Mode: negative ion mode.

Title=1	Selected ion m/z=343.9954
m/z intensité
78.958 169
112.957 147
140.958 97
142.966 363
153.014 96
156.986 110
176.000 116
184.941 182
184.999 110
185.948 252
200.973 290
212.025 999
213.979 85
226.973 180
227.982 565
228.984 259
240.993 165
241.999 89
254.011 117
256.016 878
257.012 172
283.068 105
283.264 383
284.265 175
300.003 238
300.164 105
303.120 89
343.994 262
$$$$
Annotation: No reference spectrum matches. Formula: undetermined. Mass differences fit CO2 to 300.003. Observed at 6.1 min.

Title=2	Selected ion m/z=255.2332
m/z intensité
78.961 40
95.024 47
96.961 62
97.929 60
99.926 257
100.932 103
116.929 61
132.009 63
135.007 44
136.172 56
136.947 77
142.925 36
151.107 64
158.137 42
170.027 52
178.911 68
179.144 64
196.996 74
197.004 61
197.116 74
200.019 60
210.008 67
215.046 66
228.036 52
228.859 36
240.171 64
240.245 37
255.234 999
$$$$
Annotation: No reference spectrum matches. Formula: undetermined. Observed at 6.1 min.

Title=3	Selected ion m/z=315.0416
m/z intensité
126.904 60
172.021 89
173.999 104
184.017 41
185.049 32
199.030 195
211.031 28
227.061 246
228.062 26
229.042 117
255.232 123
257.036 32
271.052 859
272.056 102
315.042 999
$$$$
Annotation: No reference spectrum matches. Ranked ion formulas (unconfirmed): C10H11N4O6S-, score 0.66. The first would be C10H12N4O6S as [M-H]-. Mass differences fit CO2 to 271.052, C3H2O3 to 229.042. Observed at 6.1 min.

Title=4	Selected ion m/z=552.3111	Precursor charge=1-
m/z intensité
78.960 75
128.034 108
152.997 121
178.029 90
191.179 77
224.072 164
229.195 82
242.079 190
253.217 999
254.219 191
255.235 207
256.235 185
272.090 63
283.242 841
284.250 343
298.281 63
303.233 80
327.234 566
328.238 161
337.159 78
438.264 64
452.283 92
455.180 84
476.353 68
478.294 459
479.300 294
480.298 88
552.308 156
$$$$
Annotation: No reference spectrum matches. Ranked ion formulas (unconfirmed): C29H47NO7P-, score 0.70. The first would be C29H48NO7P as [M-H]-. Observed at 6.2 min.

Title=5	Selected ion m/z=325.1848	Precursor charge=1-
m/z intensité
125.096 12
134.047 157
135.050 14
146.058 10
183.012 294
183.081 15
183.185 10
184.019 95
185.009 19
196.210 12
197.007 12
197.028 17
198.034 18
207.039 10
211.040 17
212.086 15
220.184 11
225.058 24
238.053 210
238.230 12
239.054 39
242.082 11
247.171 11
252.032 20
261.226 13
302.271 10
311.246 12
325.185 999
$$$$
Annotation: Ion C18H29O3S-, likely [M-H]- of C18H30O3S; structure open. Observed at 6.1 min.

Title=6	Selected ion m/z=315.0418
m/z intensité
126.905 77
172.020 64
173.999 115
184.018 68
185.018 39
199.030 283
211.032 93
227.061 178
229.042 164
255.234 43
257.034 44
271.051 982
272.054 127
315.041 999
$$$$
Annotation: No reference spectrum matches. Ranked ion formulas (unconfirmed): C10H11N4O6S-, score 0.68. The first would be C10H12N4O6S as [M-H]-. Mass differences fit CO2 to 271.051, C3H2O3 to 229.042. Observed at 6.2 min.

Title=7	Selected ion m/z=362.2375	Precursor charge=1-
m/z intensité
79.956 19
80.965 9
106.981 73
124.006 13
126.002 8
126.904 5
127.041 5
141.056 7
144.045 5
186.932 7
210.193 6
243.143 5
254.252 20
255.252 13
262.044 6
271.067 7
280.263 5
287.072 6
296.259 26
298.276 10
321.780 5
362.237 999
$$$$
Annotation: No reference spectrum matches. Ranked ion formulas (unconfirmed): C18H36NO4S-, score 0.52. The first would be C18H37NO4S as [M-H]-. Observed at 6.2 min.

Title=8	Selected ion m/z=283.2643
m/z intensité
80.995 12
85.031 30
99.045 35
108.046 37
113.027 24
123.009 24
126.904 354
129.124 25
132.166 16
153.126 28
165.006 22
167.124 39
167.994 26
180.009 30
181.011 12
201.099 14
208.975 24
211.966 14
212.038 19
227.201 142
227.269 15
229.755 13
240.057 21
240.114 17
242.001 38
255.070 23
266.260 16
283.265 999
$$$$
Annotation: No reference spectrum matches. Formula: undetermined. Mass differences fit C4H8 to 227.201. Observed at 6.1 min.

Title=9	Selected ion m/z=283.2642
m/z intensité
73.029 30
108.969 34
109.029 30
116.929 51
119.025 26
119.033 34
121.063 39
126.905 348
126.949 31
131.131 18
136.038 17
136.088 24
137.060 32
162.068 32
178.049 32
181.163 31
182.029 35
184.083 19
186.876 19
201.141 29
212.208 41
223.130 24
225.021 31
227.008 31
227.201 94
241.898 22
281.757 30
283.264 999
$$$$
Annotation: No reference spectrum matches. Formula: undetermined. Mass differences fit C4H8 to 227.201. Observed at 6.2 min.

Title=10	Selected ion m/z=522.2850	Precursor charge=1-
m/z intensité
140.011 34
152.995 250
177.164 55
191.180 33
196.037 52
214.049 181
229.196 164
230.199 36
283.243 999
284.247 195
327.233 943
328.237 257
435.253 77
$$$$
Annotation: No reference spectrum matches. Ranked ion formulas (unconfirmed): C26H40N3O8-, score 0.08. Observed at 6.3 min.

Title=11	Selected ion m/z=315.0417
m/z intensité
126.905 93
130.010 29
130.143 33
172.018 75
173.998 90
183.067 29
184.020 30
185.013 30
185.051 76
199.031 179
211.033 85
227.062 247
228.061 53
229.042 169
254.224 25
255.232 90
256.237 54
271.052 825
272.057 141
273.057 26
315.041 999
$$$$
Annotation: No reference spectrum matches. Ranked ion formulas (unconfirmed): C10H11N4O6S-, score 0.33. Mass differences fit CO2 to 271.052. Observed at 6.2 min.

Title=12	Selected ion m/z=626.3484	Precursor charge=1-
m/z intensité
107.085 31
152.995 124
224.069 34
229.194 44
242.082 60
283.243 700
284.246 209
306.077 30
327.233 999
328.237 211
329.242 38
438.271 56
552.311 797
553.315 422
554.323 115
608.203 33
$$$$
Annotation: Likely the lipid LPC 22:6 (C30H50NO7P, [M+CH3COO]-). Observed at 6.2 min.

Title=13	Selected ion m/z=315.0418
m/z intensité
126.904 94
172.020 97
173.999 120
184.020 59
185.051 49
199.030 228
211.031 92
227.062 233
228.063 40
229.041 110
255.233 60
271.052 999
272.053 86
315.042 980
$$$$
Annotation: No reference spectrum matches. Ranked ion formulas (unconfirmed): C10H11N4O6S-, score 0.36. Mass differences fit CO2 to 271.052, C3H2O3 to 229.041. Observed at 6.2 min.

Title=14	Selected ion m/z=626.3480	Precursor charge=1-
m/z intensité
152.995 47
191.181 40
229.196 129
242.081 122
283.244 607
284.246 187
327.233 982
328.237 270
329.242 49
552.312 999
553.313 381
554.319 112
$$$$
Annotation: A weak lead: LPC 22:6, C30H50NO7P, [M+CH3COO]-. Observed at 6.2 min.

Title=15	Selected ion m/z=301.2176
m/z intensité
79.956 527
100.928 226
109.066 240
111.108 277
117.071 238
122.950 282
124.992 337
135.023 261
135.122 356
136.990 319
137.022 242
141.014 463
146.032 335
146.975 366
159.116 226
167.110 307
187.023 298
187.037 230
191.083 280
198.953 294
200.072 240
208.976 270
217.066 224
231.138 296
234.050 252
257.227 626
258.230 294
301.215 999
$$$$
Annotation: Ion formula probably C20H29O2-. The call may need more than this one scan. Much of the strong signal is not assigned to this ion. Observed at 6.1 min.

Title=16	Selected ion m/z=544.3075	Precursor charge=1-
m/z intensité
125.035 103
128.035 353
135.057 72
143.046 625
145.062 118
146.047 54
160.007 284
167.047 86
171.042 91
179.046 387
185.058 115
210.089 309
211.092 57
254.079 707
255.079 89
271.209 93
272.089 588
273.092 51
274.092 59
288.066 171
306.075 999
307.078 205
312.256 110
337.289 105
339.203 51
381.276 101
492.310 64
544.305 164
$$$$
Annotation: Ion C26H46N3O7S-, likely [M-H]- of C26H47N3O7S; structure open. Observed at 6.2 min.

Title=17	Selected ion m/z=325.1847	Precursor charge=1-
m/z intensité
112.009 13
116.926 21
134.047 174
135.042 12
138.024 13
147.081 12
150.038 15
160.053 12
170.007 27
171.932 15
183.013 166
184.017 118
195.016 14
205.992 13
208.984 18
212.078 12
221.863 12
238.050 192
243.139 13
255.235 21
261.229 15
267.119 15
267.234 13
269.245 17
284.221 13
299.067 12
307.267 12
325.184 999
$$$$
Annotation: Ion formula probably C18H29O3S-. A better scan would help confirm this. Observed at 6.2 min.

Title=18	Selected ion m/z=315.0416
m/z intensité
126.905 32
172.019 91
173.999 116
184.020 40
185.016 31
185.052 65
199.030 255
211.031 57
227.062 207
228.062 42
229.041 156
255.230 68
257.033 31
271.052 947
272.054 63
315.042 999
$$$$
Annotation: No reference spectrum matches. Ranked ion formulas (unconfirmed): C10H11N4O6S-, score 0.69. The first would be C10H12N4O6S as [M-H]-. Mass differences fit CO2 to 271.052, C3H2O3 to 229.041. Observed at 6.1 min.

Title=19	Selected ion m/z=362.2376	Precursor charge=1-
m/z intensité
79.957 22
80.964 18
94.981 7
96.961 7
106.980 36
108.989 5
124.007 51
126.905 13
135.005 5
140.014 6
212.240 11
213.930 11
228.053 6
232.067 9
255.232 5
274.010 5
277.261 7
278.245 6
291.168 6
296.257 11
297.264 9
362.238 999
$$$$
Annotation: Likely Tau-C16:0, CCCCCCCCCCCCCCCC(=O)NCCS(=O)(=O)O or a close isomer (C18H37NO4S, [M-H]-). A better scan would help confirm this. Observed at 6.2 min.
Chance of each structure for C18H37NO4S [M-H]-: Tau-C16:0, CCCCCCCCCCCCCCCC(=O)NCCS(=O)(=O)O: 75%; none of these: 25%
